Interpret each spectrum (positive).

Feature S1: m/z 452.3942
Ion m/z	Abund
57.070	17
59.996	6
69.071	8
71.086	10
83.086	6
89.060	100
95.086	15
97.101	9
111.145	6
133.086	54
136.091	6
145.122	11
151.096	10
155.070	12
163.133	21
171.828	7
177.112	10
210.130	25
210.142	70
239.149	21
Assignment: Likely formula C24H50O6 ([M+NH4]+, ion C24H54NO6+). Likely class: Organooxygen compounds. This scan alone may not settle the call. Retention time: 22.2 min. Energy setting: 30.
Peak formulas, by exact mass: 57.070: C4H9+; 69.071: C5H9+; 71.086: C5H11+; 83.086: C6H11+; 95.086: C7H11+; 97.101: C7H13+; 145.122: C8H17O2+; 151.096: C6H15O4+; 155.070: C8H11O3+; 163.133: C8H19O3+; 239.149: C10H23O6+
Possible structures for C24H50O6 [M+NH4]+ (probability): CCCCCCCCCCCCCCOCCOCCOCCOCCOCCO (0.28); CCCCCCCCCCCCC(C)OCCOCCOCCOCCOCCO (in silico) (0.06); not listed (0.66)

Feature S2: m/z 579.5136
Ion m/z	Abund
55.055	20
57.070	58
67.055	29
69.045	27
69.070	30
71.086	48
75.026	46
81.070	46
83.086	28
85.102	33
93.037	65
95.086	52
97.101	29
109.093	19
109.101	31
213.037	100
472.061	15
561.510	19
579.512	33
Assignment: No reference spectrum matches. No confident formula. Low-mass fragments fit 109.101 C8H13+, 97.101 C7H13+, 95.086 C7H11+, 85.102 C6H13+, 83.086 C6H11+, 81.070 C6H9+, 71.086 C5H11+, 69.045 C3H5N2+, 67.055 C5H7+. Retention time: 22.2 min. Energy setting: 30.

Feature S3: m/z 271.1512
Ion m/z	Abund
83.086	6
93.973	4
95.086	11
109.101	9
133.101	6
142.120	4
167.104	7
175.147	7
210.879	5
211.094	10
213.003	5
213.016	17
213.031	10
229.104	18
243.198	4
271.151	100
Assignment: Tentative composition C10H19N6O3+. This spectrum alone may not be enough to confirm it. Retention time: 22.2 min. Energy setting: 30.
Peak formulas, by exact mass: 83.086: C6H11+; 167.104: C6H11N6+; 211.094: C7H11N6O2+ (C3H8O lost); 229.104: C7H13N6O3+ (C3H6 lost); 271.151: C10H19N6O3+ precursor

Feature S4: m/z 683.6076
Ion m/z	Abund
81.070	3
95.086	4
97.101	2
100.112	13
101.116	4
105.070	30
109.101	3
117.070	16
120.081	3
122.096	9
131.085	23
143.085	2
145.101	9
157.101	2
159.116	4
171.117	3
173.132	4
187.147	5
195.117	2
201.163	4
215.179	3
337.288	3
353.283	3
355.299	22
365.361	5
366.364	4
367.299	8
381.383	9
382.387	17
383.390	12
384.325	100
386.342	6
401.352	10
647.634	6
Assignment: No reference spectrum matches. No confident formula. Low-mass fragments fit 145.101 C11H13+, 131.085 C10H11+, 122.096 C8H12N+, 117.070 C9H9+, 105.070 C8H9+, 100.112 C6H14N+. Retention time: 22.2 min. Energy setting: 30.

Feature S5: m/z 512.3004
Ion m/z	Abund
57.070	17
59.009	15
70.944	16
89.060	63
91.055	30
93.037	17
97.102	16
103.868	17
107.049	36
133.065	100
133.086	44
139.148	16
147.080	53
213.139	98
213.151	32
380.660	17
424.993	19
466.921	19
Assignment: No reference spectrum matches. No confident formula. Low-mass fragments fit 147.080 C10H11O+, 139.148 C10H19+, 133.086 C6H13O3+, 133.065 C9H9O+, 107.049 C7H7O+, 97.102 C7H13+, 91.055 C7H7+, 89.060 C4H9O2+, 57.070 C4H9+. Often a marker: 133.086 (polyethylene glycol unit), 91.055 (benzyl or tropylium), 89.060 (polyethylene glycol unit); isomers are possible. Retention time: 22.2 min. Energy setting: 30.

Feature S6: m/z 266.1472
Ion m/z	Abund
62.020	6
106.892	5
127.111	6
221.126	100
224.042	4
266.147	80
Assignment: Tentative composition C11H21N3NaO3+. Likely class: Carboxylic acids and derivatives. Retention time: 22.2 min. Energy setting: 30.
Peak formulas, by exact mass: 127.111: C8H15O+; 221.126: C10H18N2NaO2+ (CH3NO lost); 266.147: C11H21N3NaO3+ precursor

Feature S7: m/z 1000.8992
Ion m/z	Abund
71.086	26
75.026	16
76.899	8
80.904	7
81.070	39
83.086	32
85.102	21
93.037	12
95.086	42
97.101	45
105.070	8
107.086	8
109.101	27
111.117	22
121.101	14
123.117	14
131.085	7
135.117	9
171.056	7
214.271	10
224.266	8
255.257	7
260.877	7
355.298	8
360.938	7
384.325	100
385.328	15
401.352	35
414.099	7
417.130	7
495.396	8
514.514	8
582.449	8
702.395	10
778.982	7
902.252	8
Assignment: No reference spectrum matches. No confident formula. Low-mass fragments fit 135.117 C10H15+, 131.085 C10H11+, 123.117 C9H15+, 121.101 C9H13+, 111.117 C8H15+, 109.101 C8H13+, 107.086 C8H11+, 105.070 C8H9+, 97.101 C7H13+, 95.086 C7H11+, 85.102 C6H13+, 83.086 C6H11+, 81.070 C6H9+, 71.086 C5H11+. Retention time: 22.2 min. Energy setting: 30.

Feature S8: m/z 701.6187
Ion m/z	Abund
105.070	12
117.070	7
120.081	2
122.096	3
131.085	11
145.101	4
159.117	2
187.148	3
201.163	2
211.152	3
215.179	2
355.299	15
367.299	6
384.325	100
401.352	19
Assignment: Tentative composition C44H81N2O4+. Retention time: 22.3 min. Energy setting: 30.

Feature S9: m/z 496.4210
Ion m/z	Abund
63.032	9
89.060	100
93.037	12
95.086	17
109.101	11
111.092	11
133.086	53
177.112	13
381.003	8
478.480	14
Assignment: [M+NH4]+ of C26H54O7; a weak lead is 3,6,9,12,15,18-Hexaoxadotriacontan-1-ol, CCCCCCCCCCCCCCOCCOCCOCCOCCOCCOCCO or something close to it. Likely class: Organooxygen compounds. Retention time: 22.3 min. Energy setting: 30.
Peak formulas, by exact mass: 95.086: C7H11+; 109.101: C8H13+
Possible structures for C26H54O7 [M+NH4]+ (probability): 3,6,9,12,15,18-Hexaoxadotriacontan-1-ol, CCCCCCCCCCCCCCOCCOCCOCCOCCOCCOCCO (0.27); not listed (0.73)

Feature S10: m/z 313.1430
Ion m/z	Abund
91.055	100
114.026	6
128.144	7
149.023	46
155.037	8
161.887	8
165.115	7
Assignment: [M+H]+ of C19H20O4; a weak lead is Benzyl butyl phthalate, CCCCOC(=O)c1ccccc1C(=O)OCc1ccccc1 or something close to it. Likely class: Benzene and substituted derivatives. Retention time: 22.3 min. Energy setting: 30.
Peak formulas, by exact mass: 91.055: C7H7+; 149.023: C8H5O3+
Possible structures for C19H20O4 [M+H]+ (probability): Benzyl butyl phthalate, CCCCOC(=O)c1ccccc1C(=O)OCc1ccccc1 (0.64); not listed (0.36)

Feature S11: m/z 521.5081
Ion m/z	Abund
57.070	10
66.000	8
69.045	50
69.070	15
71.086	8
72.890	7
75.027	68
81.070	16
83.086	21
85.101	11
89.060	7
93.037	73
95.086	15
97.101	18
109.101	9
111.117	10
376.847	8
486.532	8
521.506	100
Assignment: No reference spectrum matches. No confident formula. Low-mass fragments fit 111.117 C8H15+, 109.101 C8H13+, 97.101 C7H13+, 95.086 C7H11+, 89.060 C4H9O2+, 85.101 C6H13+, 83.086 C6H11+, 81.070 C6H9+, 69.070 C5H9+, 69.045 C3H5N2+, 57.070 C4H9+. Retention time: 22.3 min. Energy setting: 30.

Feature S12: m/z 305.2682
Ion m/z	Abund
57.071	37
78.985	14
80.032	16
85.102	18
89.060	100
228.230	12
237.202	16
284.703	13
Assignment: [M+H]+ of C17H36O4; a weak lead is 2-[2-(2-undecoxyethoxy)ethoxy]ethanol, CCCCCCCCCCCOCCOCCOCCO or something close to it. Likely class: Organooxygen compounds. Retention time: 22.3 min. Energy setting: 30.
Peak formulas, by exact mass: 57.071: C4H9+; 85.102: C6H13+
Possible structures for C17H36O4 [M+H]+ (probability): 2-[2-(2-undecoxyethoxy)ethoxy]ethanol, CCCCCCCCCCCOCCOCCOCCO (0.29); not listed (0.71)

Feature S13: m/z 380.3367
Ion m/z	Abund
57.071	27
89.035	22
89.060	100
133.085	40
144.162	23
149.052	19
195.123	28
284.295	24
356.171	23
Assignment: Tentative composition C20H46NO5+. Retention time: 22.3 min. Energy setting: 30.
Peak formulas, by exact mass: 57.071: C4H9+; 195.123: C8H19O5+; 284.295: C18H38NO+ (C2H8O4 lost)

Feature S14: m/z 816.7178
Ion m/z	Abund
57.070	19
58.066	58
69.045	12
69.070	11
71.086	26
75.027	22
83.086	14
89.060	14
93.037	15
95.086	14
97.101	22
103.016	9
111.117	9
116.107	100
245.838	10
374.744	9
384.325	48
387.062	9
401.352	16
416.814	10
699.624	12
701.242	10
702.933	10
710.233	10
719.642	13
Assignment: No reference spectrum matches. No confident formula. Low-mass fragments fit 116.107 C6H14NO+, 111.117 C8H15+, 97.101 C7H13+, 95.086 C7H11+, 89.060 C4H9O2+, 83.086 C6H11+, 71.086 C5H11+, 69.070 C5H9+. Retention time: 22.3 min. Energy setting: 30.

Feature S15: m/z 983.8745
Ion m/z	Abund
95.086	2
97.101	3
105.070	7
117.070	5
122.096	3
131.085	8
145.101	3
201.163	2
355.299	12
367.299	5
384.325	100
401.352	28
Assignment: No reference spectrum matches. No confident formula. Low-mass fragments fit 131.085 C10H11+, 105.070 C8H9+. Retention time: 22.3 min. Energy setting: 30.

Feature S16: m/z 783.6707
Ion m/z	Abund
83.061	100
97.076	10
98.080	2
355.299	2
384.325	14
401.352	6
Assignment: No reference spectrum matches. No confident formula. Low-mass fragments fit 97.076 C5H9N2+, 83.061 C4H7N2+. Retention time: 22.3 min. Energy setting: 30.

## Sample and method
Acquired on: Thermo Q Exactive HF-X Orbitrap
This injection: run type: pooled QC; method: reversed phase C30, polarity switching; chromatography: Reversed phase; Thermo Accucore C30 (150 x 2.1 mm, 2.6 µm); material: Blood (plasma); sec fraction: QC Pool; sample source: Plasma VLDL Fraction
Title: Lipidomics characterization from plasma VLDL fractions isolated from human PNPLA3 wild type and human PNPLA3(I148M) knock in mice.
